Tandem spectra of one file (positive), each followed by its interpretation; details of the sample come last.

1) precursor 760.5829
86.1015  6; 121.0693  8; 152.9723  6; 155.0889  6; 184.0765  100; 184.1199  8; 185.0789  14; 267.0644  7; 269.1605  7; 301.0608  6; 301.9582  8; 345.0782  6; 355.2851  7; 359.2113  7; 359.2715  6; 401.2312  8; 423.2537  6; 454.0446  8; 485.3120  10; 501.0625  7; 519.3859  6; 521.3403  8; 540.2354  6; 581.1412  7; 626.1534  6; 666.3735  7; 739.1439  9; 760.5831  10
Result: Likely the lipid PC 34:1 (C42H82NO8P, [M+H]+). It comes off at 6.9 min.

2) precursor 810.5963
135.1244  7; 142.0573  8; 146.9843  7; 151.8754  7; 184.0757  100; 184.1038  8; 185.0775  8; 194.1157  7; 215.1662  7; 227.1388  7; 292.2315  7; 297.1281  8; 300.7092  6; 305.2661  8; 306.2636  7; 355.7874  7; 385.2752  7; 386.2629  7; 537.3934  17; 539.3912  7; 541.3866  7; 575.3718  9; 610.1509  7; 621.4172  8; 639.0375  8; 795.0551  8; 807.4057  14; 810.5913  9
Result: Likely the lipid PC 38:4 (C46H84NO8P, [M+H]+). It comes off at 8.0 min.

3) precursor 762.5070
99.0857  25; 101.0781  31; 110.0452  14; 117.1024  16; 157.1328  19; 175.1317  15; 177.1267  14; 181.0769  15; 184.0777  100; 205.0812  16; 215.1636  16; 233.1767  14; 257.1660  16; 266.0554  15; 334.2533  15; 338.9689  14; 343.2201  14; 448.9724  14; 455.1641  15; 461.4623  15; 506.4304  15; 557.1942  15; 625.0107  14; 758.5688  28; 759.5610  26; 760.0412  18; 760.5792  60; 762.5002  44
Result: Ion formula probably C43H73NO8P+. Some main peaks are unassigned, so the spectrum may be mixed. It comes off at 11.4 min.

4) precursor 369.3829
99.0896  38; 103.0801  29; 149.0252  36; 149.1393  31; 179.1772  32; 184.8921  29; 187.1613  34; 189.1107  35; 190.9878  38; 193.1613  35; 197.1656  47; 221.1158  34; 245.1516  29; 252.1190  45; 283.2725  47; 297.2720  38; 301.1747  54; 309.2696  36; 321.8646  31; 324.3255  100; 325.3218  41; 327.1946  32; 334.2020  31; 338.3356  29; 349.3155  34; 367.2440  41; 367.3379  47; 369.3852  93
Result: Mass differences fit C2H7N to 324.3255. Small ions: 149.1393 C5H17N4O+. It comes off at 11.7 min.

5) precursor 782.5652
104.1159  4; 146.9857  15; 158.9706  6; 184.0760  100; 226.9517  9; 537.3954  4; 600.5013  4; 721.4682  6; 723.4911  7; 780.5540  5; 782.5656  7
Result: Likely the lipid PC 36:4 (C44H80NO8P, [M+H]+). It comes off at 13.2 min.

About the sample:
Source: Mus musculus
Mass spectrometer: maXis
Preparation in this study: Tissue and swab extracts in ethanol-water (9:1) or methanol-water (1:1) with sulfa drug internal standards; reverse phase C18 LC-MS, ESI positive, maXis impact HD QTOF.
Genotype: germ free
Method: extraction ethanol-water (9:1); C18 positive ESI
Sex: female
Extract: ethanol-water (9:1)
Health: healthy
Data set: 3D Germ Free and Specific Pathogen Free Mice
Tags: mouse
Accession: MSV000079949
